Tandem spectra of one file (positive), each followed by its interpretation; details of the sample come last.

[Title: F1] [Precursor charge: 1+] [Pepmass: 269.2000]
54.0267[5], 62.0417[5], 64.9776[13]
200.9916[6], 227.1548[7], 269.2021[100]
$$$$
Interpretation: Best ion formula, uncertain: C18H25N2+. This scan alone may not settle the call. Eluted at 11.8 min.

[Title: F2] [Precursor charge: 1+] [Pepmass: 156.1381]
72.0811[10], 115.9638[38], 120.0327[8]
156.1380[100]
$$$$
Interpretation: C9H18NO+; most likely C9H17NO as [M+H]+. No structure assigned. Eluted at 10.7 min.

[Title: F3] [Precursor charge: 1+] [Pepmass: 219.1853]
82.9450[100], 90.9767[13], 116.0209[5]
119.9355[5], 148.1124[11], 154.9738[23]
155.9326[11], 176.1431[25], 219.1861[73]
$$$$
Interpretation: Best ion formula, uncertain: C14H23N2+. Another ion of the same compound would help confirm this. Eluted at 9.0 min.

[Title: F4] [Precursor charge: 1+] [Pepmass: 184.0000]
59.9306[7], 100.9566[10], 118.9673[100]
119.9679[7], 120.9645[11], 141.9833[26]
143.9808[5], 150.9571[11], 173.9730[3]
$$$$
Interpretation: Reads as inorganic or metal-containing ion. Estimated probability 0.80. Eluted at 9.1 min.

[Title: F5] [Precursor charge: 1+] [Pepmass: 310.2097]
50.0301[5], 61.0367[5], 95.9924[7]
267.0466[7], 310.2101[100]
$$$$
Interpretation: Ion formula C14H29N3NaO3+; adduct and structure open. Another ion of the same compound would help confirm this. Eluted at 0.7 min.

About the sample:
Source: Rattus
MS platform: Q Exactive
Preparation in this study: Cecum samples analysed by C18 reversed-phase UHPLC on a Thermo Q Exactive, positive polarity LC-MS/MS, 5 uL injection.
This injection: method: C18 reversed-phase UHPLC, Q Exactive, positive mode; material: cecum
Project: SEED - Rat Cecum
Tags: SEED, CMI, rat, cecum
MassIVE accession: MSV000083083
